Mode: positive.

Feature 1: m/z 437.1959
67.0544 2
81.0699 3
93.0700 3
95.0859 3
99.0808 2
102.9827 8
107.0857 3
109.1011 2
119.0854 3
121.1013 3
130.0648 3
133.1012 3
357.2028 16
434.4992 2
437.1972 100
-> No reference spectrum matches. Formula: undetermined. Low-mass fragments fit 133.1012 C10H13+, 130.0648 C9H8N+, 121.1013 C9H13+, 119.0854 C9H11+, 109.1011 C8H13+, 107.0857 C8H11+, 99.0808 C6H11O+, 95.0859 C7H11+, 93.0700 C7H9+, 81.0699 C6H9+, 67.0544 C5H7+. Retention 4.1 min.

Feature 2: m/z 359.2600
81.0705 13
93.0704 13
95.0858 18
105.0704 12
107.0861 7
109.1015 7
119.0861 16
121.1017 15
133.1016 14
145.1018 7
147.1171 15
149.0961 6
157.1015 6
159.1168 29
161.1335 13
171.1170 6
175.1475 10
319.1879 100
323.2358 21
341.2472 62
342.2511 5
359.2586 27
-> Composition C23H35O3+; not identified further. Class: Steroids and steroid derivatives. Retention 4.1 min.
Fragment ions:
- 81.0705 C6H9+
- 93.0704 C7H9+
- 95.0858 C7H11+
- 105.0704 C8H9+
- 107.0861 C8H11+
- 109.1015 C8H13+
- 119.0861 C9H11+
- 121.1017 C9H13+
- 133.1016 C10H13+
- 145.1018 C11H13+
- 147.1171 C11H15+
- 149.0961 C10H13O+
- 157.1015 C12H13+
- 159.1168 C12H15+
- 161.1335 C12H17+
- 171.1170 C13H15+
- 175.1475 C13H19+
- 323.2358 C23H31O+ (2 H2O lost)
- 341.2472 C23H33O2+ (H2O lost)
- 359.2586 precursor
Candidates, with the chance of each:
- Norhyocholic acid, CC(CC(=O)O)C1CCC2C3C(O)C(O)C4CC(O)CCC4(C)C3CCC12C as [M+H-2H2O]+ 0.44
- CC12CCC(O)CC1=CCC1C2CCC2(C)C(C3COC(=O)C3)CCC12 as [M+H]+ 0.06
- something else 0.50

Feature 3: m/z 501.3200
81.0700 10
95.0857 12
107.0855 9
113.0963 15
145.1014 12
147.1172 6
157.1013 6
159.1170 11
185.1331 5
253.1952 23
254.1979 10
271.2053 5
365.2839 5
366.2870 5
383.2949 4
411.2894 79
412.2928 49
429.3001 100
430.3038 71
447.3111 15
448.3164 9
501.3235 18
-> Best ion formula, uncertain: C28H46NaO6+. Retention 4.1 min.
Fragment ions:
- 81.0700 C6H9+
- 95.0857 C7H11+
- 107.0855 C8H11+
- 113.0963 C7H13O+
- 145.1014 C11H13+
- 147.1172 C11H15+
- 157.1013 C12H13+
- 159.1170 C12H15+
- 185.1331 C14H17+
- 253.1952 C19H25+
- 271.2053 C19H27O+
- 365.2839 C26H37O+
- 383.2949 C26H39O2+
- 411.2894 C27H39O3+ (CH7NaO3 lost)
- 429.3001 C27H41O4+ (CH5NaO2 lost)
- 430.3038 C25H43NaO4+•
- 447.3111 C27H43O5+ (CH3NaO lost)
- 501.3235 precursor

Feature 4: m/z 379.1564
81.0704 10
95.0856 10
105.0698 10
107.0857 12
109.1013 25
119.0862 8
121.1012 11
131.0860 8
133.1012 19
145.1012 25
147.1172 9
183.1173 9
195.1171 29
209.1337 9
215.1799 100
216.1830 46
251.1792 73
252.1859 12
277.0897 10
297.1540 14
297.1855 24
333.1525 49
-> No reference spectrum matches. Formula candidates: C20H27O5S+ 0.18. Neutral losses: CH2O2 to 333.1525. Low-mass fragments fit 147.1172 C11H15+, 145.1012 C11H13+, 133.1012 C10H13+, 131.0860 C10H11+, 121.1012 C9H13+, 119.0862 C9H11+, 109.1013 C8H13+, 107.0857 C8H11+, 105.0698 C8H9+, 95.0856 C7H11+, 81.0704 C6H9+. Retention 3.7 min.

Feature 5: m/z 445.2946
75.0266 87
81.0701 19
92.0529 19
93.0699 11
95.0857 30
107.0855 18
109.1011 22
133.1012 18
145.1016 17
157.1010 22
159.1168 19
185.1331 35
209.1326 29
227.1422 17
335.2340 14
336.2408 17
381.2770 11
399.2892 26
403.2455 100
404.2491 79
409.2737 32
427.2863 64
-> Composition C27H41O5+; not identified further. Retention 4.2 min.
Fragment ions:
- 81.0701 C6H9+
- 93.0699 C7H9+
- 95.0857 C7H11+
- 107.0855 C8H11+
- 109.1011 C8H13+
- 133.1012 C10H13+
- 145.1016 C11H13+
- 157.1010 C12H13+
- 159.1168 C12H15+
- 185.1331 C14H17+
- 209.1326 C16H17+
- 227.1422 C16H19O+
- 399.2892 C26H39O3+ (CH2O2 lost)
- 409.2737 C27H37O3+ (2 H2O lost)
- 427.2863 C27H39O4+ (H2O lost)

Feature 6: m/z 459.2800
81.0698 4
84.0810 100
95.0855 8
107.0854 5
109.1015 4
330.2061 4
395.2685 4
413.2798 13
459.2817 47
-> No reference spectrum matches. Formula: undetermined. Low-mass fragments fit 95.0855 C7H11+, 84.0810 C5H10N+. Retention 4.0 min.

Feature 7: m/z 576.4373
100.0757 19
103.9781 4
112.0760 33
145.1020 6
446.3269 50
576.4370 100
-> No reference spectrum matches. Formula candidates: C33H58N3O5+ 0.49. Low-mass fragments fit 145.1020 C11H13+, 112.0760 C6H10NO+, 100.0757 C5H10NO+. Retention 3.8 min.

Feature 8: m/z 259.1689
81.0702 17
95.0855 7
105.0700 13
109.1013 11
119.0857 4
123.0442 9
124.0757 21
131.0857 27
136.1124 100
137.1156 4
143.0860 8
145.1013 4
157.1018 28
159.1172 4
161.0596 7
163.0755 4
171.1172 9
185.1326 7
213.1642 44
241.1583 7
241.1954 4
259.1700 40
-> Ion C17H23O2+, likely [M+H]+ of C17H22O2; structure open. Retention 3.7 min.
Fragment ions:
- 81.0702 C6H9+
- 95.0855 C7H11+
- 105.0700 C8H9+
- 109.1013 C8H13+
- 119.0857 C9H11+
- 123.0442 C7H7O2+
- 131.0857 C10H11+
- 143.0860 C11H11+
- 145.1013 C11H13+
- 157.1018 C12H13+
- 161.0596 C10H9O2+ (C7H14 lost)
- 171.1172 C13H15+ (C4H8O2 lost)
- 185.1326 C14H17+ (C3H6O2 lost)
- 213.1642 C16H21+ (CH2O2 lost)
- 241.1583 C17H21O+ (H2O lost)
- 259.1700 precursor
Candidates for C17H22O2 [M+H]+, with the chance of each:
- CC1(C(=O)O)CCCC2(C)c3ccccc3CCC12 0.15
- CC1(C)CCCC2(C(=O)O)c3ccccc3CCC12 0.06
- CC1(C)CC2CCCCC2(C(=O)O)c2ccccc21 0.04
- C=C1CCC2C(OC(=O)C23CC3C)C2C(=C)CCC12 0.03
- something else 0.72

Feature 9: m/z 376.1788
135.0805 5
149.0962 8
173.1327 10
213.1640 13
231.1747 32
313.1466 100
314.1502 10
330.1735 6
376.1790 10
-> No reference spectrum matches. Formula candidates: C17H30NO6S+ 0.70; C20H27ClN3O2+ 0.27. If right, neutral C17H29NO6S, [M+H]+. Assuming C17H30NO6S+: main product ions: 330.1735 C16H28NO4S+, 313.1466 C16H25O4S+, 231.1747 C16H23O+, 213.1640 C16H21+, 173.1327 C13H17+, 149.0962 C10H13O+, 135.0805 C9H11O+. Retention 3.6 min.

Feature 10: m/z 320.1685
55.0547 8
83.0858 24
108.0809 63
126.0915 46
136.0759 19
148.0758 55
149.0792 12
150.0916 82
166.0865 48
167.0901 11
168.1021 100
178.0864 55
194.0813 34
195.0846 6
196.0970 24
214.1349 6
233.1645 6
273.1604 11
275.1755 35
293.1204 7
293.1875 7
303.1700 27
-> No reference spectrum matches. Formula candidates: C18H26NO2S+ 0.09. Low-mass fragments fit 150.0916 C9H12NO+, 136.0759 C8H10NO+, 126.0915 C7H12NO+, 108.0809 C7H10N+, 83.0858 C6H11+, 55.0547 C4H7+. Retention 3.6 min.

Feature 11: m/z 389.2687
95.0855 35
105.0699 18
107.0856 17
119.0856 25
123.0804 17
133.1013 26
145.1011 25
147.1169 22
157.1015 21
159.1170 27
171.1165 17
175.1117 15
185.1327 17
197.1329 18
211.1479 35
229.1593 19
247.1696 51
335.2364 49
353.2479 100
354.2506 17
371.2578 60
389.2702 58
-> Likely CC(CCC(=O)O)C1CCC2C3C(O)C(O)C4CC(O)CCC4(C)C3CC(O)C12C or a close isomer (C24H40O6, [M+H-2H2O]+). Class: Steroids and steroid derivatives. Retention 4.1 min.
Fragment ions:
- 95.0855 C7H11+
- 105.0699 C8H9+
- 107.0856 C8H11+
- 119.0856 C9H11+
- 123.0804 C8H11O+
- 133.1013 C10H13+
- 145.1011 C11H13+
- 147.1169 C11H15+
- 157.1015 C12H13+
- 159.1170 C12H15+
- 171.1165 C13H15+
- 175.1117 C12H15O+
- 185.1327 C14H17+
- 197.1329 C15H17+
- 211.1479 C16H19+
- 229.1593 C16H21O+
- 247.1696 C16H23O2+
- 335.2364 C24H31O+ (3 H2O lost)
- 353.2479 C24H33O2+ (2 H2O lost)
- 371.2578 C24H35O3+ (H2O lost)
- 389.2702 precursor
Candidates, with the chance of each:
- 3beta,7alpha,12alpha-Trihydroxychol-5-en-24-oic Acid, CC(CCC(=O)O)C1CCC2C3C(O)C=C4CC(O)CCC4(C)C3CC(O)C12C as [M+H-H2O]+ 0.11
- CC(CCC(=O)O)C1CCC2C3C(O)C(O)C4CC(O)CCC4(C)C3CC(O)C12C as [M+H-2H2O]+ 0.05
- CC(CCC(=O)O)C1CCC2C3C(=O)C(O)C4CC(O)CCC4(C)C3CCC12C as [M+H-H2O]+ 0.04
- something else 0.80

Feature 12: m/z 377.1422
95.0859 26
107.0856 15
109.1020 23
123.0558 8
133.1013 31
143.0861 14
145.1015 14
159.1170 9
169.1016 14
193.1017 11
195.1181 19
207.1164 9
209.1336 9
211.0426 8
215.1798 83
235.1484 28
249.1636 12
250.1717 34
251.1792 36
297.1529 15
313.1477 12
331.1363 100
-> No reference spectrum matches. Formula candidates: C20H25O5S+ 0.80. Assuming C20H25O5S+: main product ions: 331.1363 C19H23O3S+, 251.1792 C19H23+, 249.1636 C19H21+, 235.1484 C18H19+, 215.1798 C16H23+, 211.0426 C10H11O3S+, 209.1336 C16H17+, 207.1164 C16H15+, 193.1017 C15H13+, 169.1016 C13H13+, 159.1170 C12H15+, 145.1015 C11H13+, 143.0861 C11H11+, 133.1013 C10H13+, 109.1020 C8H13+, 107.0856 C8H11+, 95.0859 C7H11+. Neutral losses: CH2O2 to 331.1363. Retention 3.7 min.

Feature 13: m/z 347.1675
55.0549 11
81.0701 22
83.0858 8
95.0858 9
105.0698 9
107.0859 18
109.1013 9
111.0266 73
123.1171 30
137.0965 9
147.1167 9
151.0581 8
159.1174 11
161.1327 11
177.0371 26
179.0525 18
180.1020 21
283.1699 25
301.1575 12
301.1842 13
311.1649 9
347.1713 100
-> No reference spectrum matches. Formula candidates: C20H27O3S+ 0.51. Assuming C20H27O3S+: peaks explained: 311.1649 C20H23O3+, 283.1699 C19H23O2+, 179.0525 C10H11OS+, 177.0371 C10H9OS+, 161.1327 C12H17+, 159.1174 C12H15+, 151.0581 C9H11S+, 147.1167 C11H15+, 137.0965 C9H13O+, 123.1171 C9H15+, 111.0266 C6H7S+, 109.1013 C8H13+, 107.0859 C8H11+, 105.0698 C8H9+, 95.0858 C7H11+, 83.0858 C6H11+, 81.0701 C6H9+, 55.0549 C4H7+. Retention 3.8 min.

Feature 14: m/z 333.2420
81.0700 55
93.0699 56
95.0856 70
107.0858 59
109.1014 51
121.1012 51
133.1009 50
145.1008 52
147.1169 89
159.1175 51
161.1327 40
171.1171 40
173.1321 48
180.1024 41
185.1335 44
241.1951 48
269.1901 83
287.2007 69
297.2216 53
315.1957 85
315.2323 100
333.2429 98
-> Ion C21H33O3+, likely [M+H]+ of C21H32O3; structure open. Class: Steroids and steroid derivatives. Retention 3.6 min.
Fragment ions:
- 81.0700 C6H9+
- 93.0699 C7H9+
- 95.0856 C7H11+
- 107.0858 C8H11+
- 109.1014 C8H13+
- 121.1012 C9H13+
- 133.1009 C10H13+
- 145.1008 C11H13+
- 147.1169 C11H15+
- 159.1175 C12H15+
- 161.1327 C12H17+
- 171.1171 C13H15+
- 173.1321 C13H17+
- 185.1335 C14H17+
- 241.1951 C18H25+ (C3H8O3 lost)
- 269.1901 C19H25O+ (C2H8O2 lost)
- 287.2007 C19H27O2+ (C2H6O lost)
- 297.2216 C21H29O+ (2 H2O lost)
- 315.2323 C21H31O2+ (H2O lost)
- 333.2429 precursor
Candidates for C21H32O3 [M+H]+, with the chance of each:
- Alfaxalone, CC(=O)C1CCC2C3CCC4CC(O)CCC4(C)C3C(=O)CC12C 0.30
- CC(=O)C1=CCC2C3CCC4CC(O)C(O)CC4(C)C3CCC12C 0.13
- 21-Hydroxypregnenolone, CC12CCC(O)CC1=CCC1C2CCC2(C)C(C(=O)CO)CCC12 0.12
- CC(=O)C1CCC2C3CC(O)=C4CC(O)CCC4(C)C3CCC12C 0.08
- something else 0.37

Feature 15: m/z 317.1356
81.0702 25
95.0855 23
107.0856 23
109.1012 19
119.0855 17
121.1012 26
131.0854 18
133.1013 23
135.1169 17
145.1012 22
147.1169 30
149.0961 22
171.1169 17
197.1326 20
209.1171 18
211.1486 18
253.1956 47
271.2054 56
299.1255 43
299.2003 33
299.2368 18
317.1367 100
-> Ion C16H22NaO5+, likely [M+Na]+ of C16H22O5; structure open. Retention 4.2 min.
Fragment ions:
- 81.0702 C6H9+
- 95.0855 C7H11+
- 107.0856 C8H11+
- 109.1012 C8H13+
- 119.0855 C9H11+
- 121.1012 C9H13+
- 131.0854 C10H11+
- 133.1013 C10H13+
- 135.1169 C10H15+
- 145.1012 C11H13+
- 147.1169 C11H15+
- 149.0961 C10H13O+
- 171.1169 C13H15+
- 197.1326 C15H17+
- 209.1171 C12H17O3+
- 299.1255 C16H20NaO4+ (H2O lost)
- 317.1367 precursor

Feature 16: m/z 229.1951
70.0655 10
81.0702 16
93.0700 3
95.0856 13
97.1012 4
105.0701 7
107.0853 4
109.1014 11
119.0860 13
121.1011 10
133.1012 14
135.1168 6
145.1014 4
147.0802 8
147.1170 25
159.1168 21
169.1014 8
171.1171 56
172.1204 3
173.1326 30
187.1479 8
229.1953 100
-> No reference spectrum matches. Formula: undetermined. Neutral losses: C3H6 to 187.1479, C4H8 to 173.1326. Low-mass fragments fit 173.1326 C13H17+, 171.1171 C13H15+, 159.1168 C12H15+, 147.1170 C11H15+, 145.1014 C11H13+, 135.1168 C10H15+, 133.1012 C10H13+, 121.1011 C9H13+, 119.0860 C9H11+, 109.1014 C8H13+, 107.0853 C8H11+, 105.0701 C8H9+, 97.1012 C7H13+, 95.0856 C7H11+, 93.0700 C7H9+, 81.0702 C6H9+. Retention 3.6 min.

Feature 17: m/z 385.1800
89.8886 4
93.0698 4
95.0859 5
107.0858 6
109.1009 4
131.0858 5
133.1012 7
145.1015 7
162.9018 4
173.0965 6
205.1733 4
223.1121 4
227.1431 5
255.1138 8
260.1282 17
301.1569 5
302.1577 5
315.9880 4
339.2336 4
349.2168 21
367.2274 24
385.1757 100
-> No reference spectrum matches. Formula: undetermined. Low-mass fragments fit 145.1015 C11H13+, 133.1012 C10H13+, 131.0858 C10H11+, 109.1009 C8H13+, 107.0858 C8H11+, 95.0859 C7H11+, 93.0698 C7H9+. Retention 3.8 min.

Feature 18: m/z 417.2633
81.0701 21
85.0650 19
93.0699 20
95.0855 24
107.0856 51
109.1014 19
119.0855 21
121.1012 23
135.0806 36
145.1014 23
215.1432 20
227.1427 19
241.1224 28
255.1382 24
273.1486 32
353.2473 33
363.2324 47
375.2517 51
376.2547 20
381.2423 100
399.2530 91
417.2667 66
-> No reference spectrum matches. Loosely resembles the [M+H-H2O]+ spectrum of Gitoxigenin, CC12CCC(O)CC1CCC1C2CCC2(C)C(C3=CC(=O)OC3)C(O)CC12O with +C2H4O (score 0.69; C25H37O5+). Formula candidates: C25H37O5+ 0.96. Assuming C25H37O5+: fragment formulas: 399.2530 C25H35O4+, 381.2423 C25H33O3+, 375.2517 C23H35O4+, 363.2324 C25H31O2+, 353.2473 C24H33O2+, 273.1486 C17H21O3+, 255.1382 C17H19O2+, 241.1224 C16H17O2+, 227.1427 C16H19O+, 215.1432 C15H19O+, 145.1014 C11H13+, 135.0806 C9H11O+, 121.1012 C9H13+, 119.0855 C9H11+, 109.1014 C8H13+, 107.0856 C8H11+, 95.0855 C7H11+, 93.0699 C7H9+, 85.0650 C5H9O+, 81.0701 C6H9+. Neutral losses: H2O to 399.2530, 2 H2O to 381.2423, 3 H2O to 363.2324, CH2O2 + H2O to 353.2473. Retention 4.2 min.

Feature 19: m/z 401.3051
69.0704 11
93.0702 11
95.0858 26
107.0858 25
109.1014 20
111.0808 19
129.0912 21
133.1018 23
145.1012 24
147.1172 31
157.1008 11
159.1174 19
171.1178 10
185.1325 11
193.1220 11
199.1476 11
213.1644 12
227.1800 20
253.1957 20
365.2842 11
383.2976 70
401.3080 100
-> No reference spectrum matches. Formula: undetermined. Neutral losses: 2 H2O to 365.2842. Low-mass fragments fit 159.1174 C12H15+, 157.1008 C12H13+, 147.1172 C11H15+, 145.1012 C11H13+, 133.1018 C10H13+, 129.0912 C7H13O2+, 111.0808 C7H11O+, 109.1014 C8H13+, 107.0858 C8H11+, 95.0858 C7H11+, 93.0702 C7H9+, 69.0704 C5H9+. Retention 3.8 min.

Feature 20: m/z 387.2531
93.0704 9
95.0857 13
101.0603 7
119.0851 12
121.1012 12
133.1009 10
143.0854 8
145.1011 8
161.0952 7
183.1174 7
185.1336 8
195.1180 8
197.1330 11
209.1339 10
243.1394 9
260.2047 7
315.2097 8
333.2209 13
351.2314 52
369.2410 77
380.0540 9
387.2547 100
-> Composition C24H35O4+; not identified further. Class: Steroids and steroid derivatives. Retention 3.6 min.
Fragment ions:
- 93.0704 C7H9+
- 95.0857 C7H11+
- 101.0603 C5H9O2+
- 119.0851 C9H11+
- 121.1012 C9H13+
- 133.1009 C10H13+
- 143.0854 C11H11+
- 145.1011 C11H13+
- 183.1174 C14H15+
- 185.1336 C14H17+
- 195.1180 C15H15+
- 197.1330 C15H17+
- 315.2097 C24H27+ (H8O4 lost)
- 333.2209 C24H29O+ (3 H2O lost)
- 351.2314 C24H31O2+ (2 H2O lost)
- 387.2547 precursor
Candidates, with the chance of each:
- 3alpha-Hydroxy-12-oxo-5beta-chola-7,9(11)-dien-24-oic Acid, CC(CCC(=O)O)C1CCC2C3=CCC4CC(O)CCC4(C)C3=CC(=O)C21C as [M+H]+ 0.06
- 3a-7,12-diketo-cholanic-acid, CC(CCC(=O)O)C1CCC2C3C(=O)CC4CC(O)CCC4(C)C3CC(=O)C12C as [M+H-H2O]+ 0.04
- something else 0.90

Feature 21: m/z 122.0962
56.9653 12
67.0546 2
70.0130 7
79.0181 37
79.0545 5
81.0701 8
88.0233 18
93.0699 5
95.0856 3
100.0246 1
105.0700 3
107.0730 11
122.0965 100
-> Ion C8H12N+, likely [M+H]+ of C8H11N; structure open. Retention 4.1 min.

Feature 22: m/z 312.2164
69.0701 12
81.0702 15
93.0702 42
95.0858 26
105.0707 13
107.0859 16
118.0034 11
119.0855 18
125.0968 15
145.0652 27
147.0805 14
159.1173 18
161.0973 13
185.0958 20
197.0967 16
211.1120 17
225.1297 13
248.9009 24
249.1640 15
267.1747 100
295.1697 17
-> Best ion formula, uncertain: C17H30NO4+. Retention 3.9 min.

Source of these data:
Source: Rattus norvegicus
Acquired on: Q Exactive
Preparation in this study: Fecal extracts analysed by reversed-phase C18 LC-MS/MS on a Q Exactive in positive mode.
Treatment: prebiotic diet
Setting: normal light-dark cycle
Material: feces
Project: ONR Primary - Rat - fecal
Repository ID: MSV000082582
